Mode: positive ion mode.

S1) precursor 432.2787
strong (>30%): 415.2536 [C18H39O10+ loss of NH3] 432.2809 [precursor]
medium (5-30%): 85.0982 89.0577 133.0851 [C6H13O3+] 134.0894 153.8420 163.0674 165.0535 [C9H9O3+] 170.0972 [C12H12N+] 177.1062 178.1181 221.1495 302.1587 313.0222 327.1985 [C14H31O8+] 330.8260 344.0262 349.1000 371.2237 [C16H35O9+ loss of C2H7NO] 387.1490 397.2352 413.2538 414.0382 414.9813 416.2580 417.2555 417.2833
Assignment: Tentative composition C18H42NO10+. Another ion of the same compound would help confirm this. (p = 0.63). Elutes at 158 s.

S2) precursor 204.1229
strong (>30%): 158.1164 [C8H16NO2+ loss of CH2O2]
medium (5-30%): 86.1008 102.0555 [C4H8NO2+] 104.1081 [C5H14NO+] 118.9447 118.9708 127.9663 131.9708 132.0987 140.1060 [C8H14NO+ loss of CH2O2 + H2O] 147.0491 149.0961 159.1215 162.0054 163.0368 168.1092 180.0121 184.8126 184.9802 186.1136 [C9H16NO3+ loss of H2O] 186.9549 204.1204 [precursor]
Assignment: Ion formula C9H18NO4+; adduct and structure open. Class: Carboxylic acids and derivatives. A better scan would help confirm this. (p = 0.98). Elutes at 162 s.

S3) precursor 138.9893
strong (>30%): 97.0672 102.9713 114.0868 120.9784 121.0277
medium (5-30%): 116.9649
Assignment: Reads as inorganic or metal-containing ion. A better scan would help confirm this. (p = 0.77). Elutes at 163 s.

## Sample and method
Species: Homo sapiens
MS platform: maXis
This injection: treatment: no beauty products; clinical group: healthy; material: skin swab, Armpit; time: week 1.5; method: C18 positive ESI, maXis Q-TOF
Data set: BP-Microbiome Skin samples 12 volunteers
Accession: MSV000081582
